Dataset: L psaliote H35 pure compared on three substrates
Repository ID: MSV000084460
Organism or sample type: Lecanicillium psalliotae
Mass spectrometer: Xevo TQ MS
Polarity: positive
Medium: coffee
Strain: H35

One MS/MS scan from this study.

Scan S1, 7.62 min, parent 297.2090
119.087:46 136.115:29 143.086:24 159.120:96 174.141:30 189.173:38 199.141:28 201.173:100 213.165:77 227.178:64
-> No confident match or formula.
